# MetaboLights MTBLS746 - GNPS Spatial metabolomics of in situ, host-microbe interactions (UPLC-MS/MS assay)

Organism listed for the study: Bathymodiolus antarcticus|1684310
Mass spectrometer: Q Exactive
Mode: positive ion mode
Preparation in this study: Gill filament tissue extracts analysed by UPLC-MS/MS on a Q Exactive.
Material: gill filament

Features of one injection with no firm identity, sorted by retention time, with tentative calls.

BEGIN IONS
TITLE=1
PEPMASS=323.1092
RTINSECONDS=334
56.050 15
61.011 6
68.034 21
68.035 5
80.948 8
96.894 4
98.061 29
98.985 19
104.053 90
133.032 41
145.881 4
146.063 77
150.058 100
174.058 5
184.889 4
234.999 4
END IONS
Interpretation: Likely CSCCC(NC(=O)C(CCSC)NC(C)=O)C(=O)O or a close isomer (C12H22N2O4S2, [M+H]+).
Chance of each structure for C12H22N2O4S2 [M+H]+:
CSCCC(NC(=O)C(CCSC)NC(C)=O)C(=O)O (75%)
something else (25%)
Peak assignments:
m/z 174.058 C7H12NO2S+
m/z 150.058 C5H12NO2S+
m/z 146.063 C6H12NOS+
m/z 133.032 C5H9O2S+
m/z 104.053 C4H10NS+
m/z 98.061 C5H8NO+
m/z 61.011 C2H5S+
m/z 56.050 C3H6N+

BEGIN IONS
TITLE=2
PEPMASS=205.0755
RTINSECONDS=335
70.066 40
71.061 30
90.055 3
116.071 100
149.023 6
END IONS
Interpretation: By mass alone: 116.071 C5H10NO2+, 71.061 C3H7N2+.

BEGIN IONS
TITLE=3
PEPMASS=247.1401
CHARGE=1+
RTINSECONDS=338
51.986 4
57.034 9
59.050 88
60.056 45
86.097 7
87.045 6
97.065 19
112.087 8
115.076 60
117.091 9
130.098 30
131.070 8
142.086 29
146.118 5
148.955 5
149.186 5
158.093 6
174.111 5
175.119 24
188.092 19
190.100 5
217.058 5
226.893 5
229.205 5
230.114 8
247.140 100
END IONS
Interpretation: [M+H]+ of C9H18N4O4; a weak lead is Octopine, CC(NC(CCCNC(=N)N)C(=O)O)C(=O)O or something close to it. Likely class: Carboxylic acids and derivatives.
Chance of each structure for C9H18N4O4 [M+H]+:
Octopine, CC(NC(CCCNC(=N)N)C(=O)O)C(=O)O (27%)
something else (73%)
Peak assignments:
m/z 247.140 precursor
m/z 230.114 C9H16N3O4+ loss of NH3
m/z 188.092 C8H14NO4+ loss of CH5N3
m/z 175.119 C6H15N4O2+ loss of C3H4O2
m/z 158.093 C6H12N3O2+ loss of C3H7NO2
m/z 146.118 C7H16NO2+
m/z 142.086 C7H12NO2+
m/z 131.070 C6H11O3+
m/z 130.098 C5H12N3O+
m/z 117.091 C6H13O2+
m/z 115.076 C6H11O2+
m/z 112.087 C5H10N3+
m/z 97.065 C6H9O+
m/z 87.045 C4H7O2+
m/z 86.097 C5H12N+
m/z 59.050 C3H7O+
m/z 57.034 C3H5O+

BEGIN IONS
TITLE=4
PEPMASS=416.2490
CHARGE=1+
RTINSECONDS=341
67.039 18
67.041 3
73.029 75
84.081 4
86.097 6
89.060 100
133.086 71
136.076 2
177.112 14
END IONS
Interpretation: Likely formula C17H34O10 ([M+NH4]+, ion C17H38NO10+).
Chance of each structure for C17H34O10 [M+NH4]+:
O=COCCOCCOCCOCCOCCOCCOCCOCCO (in silico) (21%)
something else (79%)
Peak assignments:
m/z 177.112 C8H17O4+
m/z 133.086 C6H13O3+
m/z 89.060 C4H9O2+
m/z 73.029 C3H5O2+

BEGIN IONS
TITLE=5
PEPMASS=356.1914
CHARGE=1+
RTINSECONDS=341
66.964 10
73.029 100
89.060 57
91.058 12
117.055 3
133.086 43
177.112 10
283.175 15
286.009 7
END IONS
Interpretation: Likely formula C14H26O9 ([M+NH4]+, ion C14H30NO9+).
Chance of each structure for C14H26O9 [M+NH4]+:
O=C(O)CCOCCOCCOCCOCCOCCC(=O)O (34%)
O=COCCOCCOCCOCCOCCOCCOC=O (in silico) (6%)
something else (60%)
Peak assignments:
m/z 283.175 C12H27O7+ loss of C2H3NO2
m/z 177.112 C8H17O4+
m/z 133.086 C6H13O3+
m/z 89.060 C4H9O2+
m/z 73.029 C3H5O2+

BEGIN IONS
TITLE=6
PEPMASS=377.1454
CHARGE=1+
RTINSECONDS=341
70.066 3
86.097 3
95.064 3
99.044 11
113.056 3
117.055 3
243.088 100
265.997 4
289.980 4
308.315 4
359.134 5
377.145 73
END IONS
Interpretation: [M+H]+ of C17H20N4O6, probably Riboflavin, Cc1cc2nc3c(=O)[nH]c(=O)nc-3n(CC(O)C(O)C(O)CO)c2cc1C. Likely class: Pteridines and derivatives.
Chance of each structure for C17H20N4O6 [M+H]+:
Riboflavin, Cc1cc2nc3c(=O)[nH]c(=O)nc-3n(CC(O)C(O)C(O)CO)c2cc1C (87%)
something else (13%)
Peak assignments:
m/z 377.145 precursor
m/z 99.044 C5H7O2+

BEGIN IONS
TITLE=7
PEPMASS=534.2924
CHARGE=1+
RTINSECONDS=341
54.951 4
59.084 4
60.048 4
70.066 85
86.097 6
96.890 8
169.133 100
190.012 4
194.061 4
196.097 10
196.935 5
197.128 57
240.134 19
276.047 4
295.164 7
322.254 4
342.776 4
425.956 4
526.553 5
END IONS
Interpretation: By mass alone: 86.097 C5H12N+, 70.066 C4H8N+.

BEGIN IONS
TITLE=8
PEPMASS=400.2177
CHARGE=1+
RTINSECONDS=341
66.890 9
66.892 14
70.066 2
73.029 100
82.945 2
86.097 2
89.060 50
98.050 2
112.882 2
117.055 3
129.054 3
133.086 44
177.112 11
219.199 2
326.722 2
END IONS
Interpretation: Best ion formula, uncertain: C16H34NO10+.
Chance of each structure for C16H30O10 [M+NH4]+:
O=C(O)CCOCCOCCOCCOCCOCCOCCC(=O)O (38%)
O=COCCOCCOCCOCCOCCOCCOCCOC=O (in silico) (3%)
something else (59%)
Peak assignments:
m/z 177.112 C8H17O4+
m/z 133.086 C6H13O3+
m/z 89.060 C4H9O2+
m/z 73.029 C3H5O2+

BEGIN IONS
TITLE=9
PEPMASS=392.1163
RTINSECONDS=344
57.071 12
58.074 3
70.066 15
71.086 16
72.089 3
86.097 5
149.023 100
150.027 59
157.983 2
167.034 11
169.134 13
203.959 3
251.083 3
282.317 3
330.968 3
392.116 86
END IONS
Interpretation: By mass alone: 169.134 C9H17N2O+, 149.023 C8H5O3+, 71.086 C5H11+, 70.066 C4H8N+.

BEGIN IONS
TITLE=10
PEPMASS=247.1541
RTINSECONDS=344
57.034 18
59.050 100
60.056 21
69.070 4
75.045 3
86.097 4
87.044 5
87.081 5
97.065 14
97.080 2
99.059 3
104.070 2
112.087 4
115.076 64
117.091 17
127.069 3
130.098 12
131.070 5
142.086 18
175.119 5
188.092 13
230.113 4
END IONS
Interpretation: Likely formula C12H22O5 ([M+H]+, ion C12H23O5+).
Peak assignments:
m/z 131.070 C6H11O3+
m/z 117.091 C6H13O2+
m/z 115.076 C6H11O2+
m/z 97.065 C6H9O+
m/z 87.081 C5H11O+
m/z 87.044 C4H7O2+
m/z 69.070 C5H9+
m/z 59.050 C3H7O+
m/z 57.034 C3H5O+

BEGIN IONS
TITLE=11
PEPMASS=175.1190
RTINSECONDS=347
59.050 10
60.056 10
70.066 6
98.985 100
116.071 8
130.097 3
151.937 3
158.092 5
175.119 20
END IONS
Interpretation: The ion is C6H15N4O2+. Some main peaks are unassigned, so the spectrum may be mixed.

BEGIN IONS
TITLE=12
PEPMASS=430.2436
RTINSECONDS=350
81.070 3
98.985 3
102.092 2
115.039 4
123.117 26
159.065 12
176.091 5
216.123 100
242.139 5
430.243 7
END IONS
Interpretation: [M+H]+ of C21H35NO8, probably COC(=O)CCC(=O)OCCN1C(C)(C)CC(OC(=O)CCC(=O)OC)CC1(C)C. Likely class: Carboxylic acids and derivatives.
Chance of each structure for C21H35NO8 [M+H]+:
COC(=O)CCC(=O)OCCN1C(C)(C)CC(OC(=O)CCC(=O)OC)CC1(C)C (77%)
something else (23%)
Peak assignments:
m/z 430.243 precursor
m/z 242.139 C12H20NO4+
m/z 216.123 C10H18NO4+
m/z 176.091 C7H14NO4+
m/z 159.065 C7H11O4+
m/z 123.117 C9H15+
m/z 115.039 C5H7O3+

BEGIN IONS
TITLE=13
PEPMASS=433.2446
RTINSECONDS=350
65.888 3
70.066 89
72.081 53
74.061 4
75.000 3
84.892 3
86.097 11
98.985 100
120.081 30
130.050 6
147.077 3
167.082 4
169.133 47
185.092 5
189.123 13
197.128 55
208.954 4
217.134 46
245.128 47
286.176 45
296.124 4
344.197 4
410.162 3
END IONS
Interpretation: Likely formula C22H32N4O5 ([M+H]+, ion C22H33N4O5+).
Chance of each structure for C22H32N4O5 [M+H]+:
CC(NC(=O)C(NC(=O)C1CCCN1C(=O)C(N)Cc1ccccc1)C(C)C)C(=O)O (in silico) (22%)
something else (78%)
Peak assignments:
m/z 344.197 C19H26N3O3+ loss of C3H7NO2
m/z 286.176 C13H24N3O4+
m/z 245.128 C14H17N2O2+
m/z 217.134 C13H17N2O+
m/z 197.128 C10H17N2O2+
m/z 189.123 C8H17N2O3+
m/z 185.092 C8H13N2O3+
m/z 169.133 C9H17N2O+
m/z 167.082 C8H11N2O2+
m/z 130.050 C5H8NO3+
m/z 120.081 C8H10N+
m/z 86.097 C5H12N+
m/z 72.081 C4H10N+
m/z 70.066 C4H8N+

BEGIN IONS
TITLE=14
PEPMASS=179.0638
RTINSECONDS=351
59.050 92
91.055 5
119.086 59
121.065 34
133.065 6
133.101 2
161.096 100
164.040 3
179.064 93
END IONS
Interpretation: By mass alone: 119.086 C9H11+.

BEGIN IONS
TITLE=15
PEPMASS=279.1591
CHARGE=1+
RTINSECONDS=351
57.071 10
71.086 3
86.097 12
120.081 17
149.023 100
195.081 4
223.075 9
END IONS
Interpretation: By mass alone: 149.023 C8H5O3+, 120.081 C8H10N+, 86.097 C5H12N+.

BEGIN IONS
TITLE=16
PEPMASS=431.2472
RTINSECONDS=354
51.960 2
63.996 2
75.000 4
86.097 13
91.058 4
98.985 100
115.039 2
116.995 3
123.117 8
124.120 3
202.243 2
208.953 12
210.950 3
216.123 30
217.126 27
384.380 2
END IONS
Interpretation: The ion is C21H36NO8+. The selected precursor is its M+1 isotope peak.
